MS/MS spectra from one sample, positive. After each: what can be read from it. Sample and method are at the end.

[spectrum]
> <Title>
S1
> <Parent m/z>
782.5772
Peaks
86.1023 [17]
129.1077 [8]
135.0064 [10]
142.0631 [6] C3H13NO3P+
184.0750 [100]
185.0770 [5]
257.1031 [5]
276.1585 [5] C16H22NO3+
424.8844 [5]
Call: A weak lead: SM 38:6;O3, C43H77N2O7P, [M+NH4]+. RT 341 s.

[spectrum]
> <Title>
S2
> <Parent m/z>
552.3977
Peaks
104.1120 [15]
105.1226 [5]
125.0102 [6]
134.9849 [4] C3H4O4P+
140.0712 [4] C7H10NO2+
149.0403 [4]
184.0754 [100]
185.0763 [11]
246.9880 [5]
253.1066 [4]
463.2621 [4]
483.2462 [16]
502.3362 [5]
534.3510 [6]
550.6190 [10]
552.3937 [5]
Call: Ion C28H59NO7P+, likely [M+H]+ of C28H58NO7P; structure open. Class: Glycerophospholipids. A better scan would help confirm this. RT 478 s.

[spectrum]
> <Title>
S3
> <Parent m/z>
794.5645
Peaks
86.1015 [5]
92.0661 [4]
103.0781 [6]
125.0051 [6]
133.0901 [4]
135.0037 [4]
145.1028 [4]
146.9829 [16]
147.1021 [5] C7H15O3+
156.0409 [5]
159.1367 [4]
184.0740 [100]
185.0739 [4]
205.1172 [4]
216.1452 [4]
229.1173 [5]
250.1694 [4]
265.2505 [6]
465.3430 [4]
513.2182 [4]
597.4961 [7]
605.5371 [6]
606.5613 [5]
627.5616 [4]
651.5416 [6]
652.5378 [5]
653.5562 [11] C43H73O4+
654.5509 [7]
721.4697 [4]
733.4857 [4]
737.4750 [4]
745.4745 [4]
746.4689 [6]
778.4983 [4]
780.5636 [6]
781.5254 [4]
Call: Ion formula probably C45H81NO8P+. RT 488 s.

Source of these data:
Source: Mus musculus
Instrument: maXis 4G
Preparation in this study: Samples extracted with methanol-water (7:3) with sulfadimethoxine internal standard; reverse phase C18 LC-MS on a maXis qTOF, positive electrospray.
Treatment: taurocholic acid gavage
Material: esophagus
Extract: methanol-water (7:3)
Title: Bile acids gavage experiment
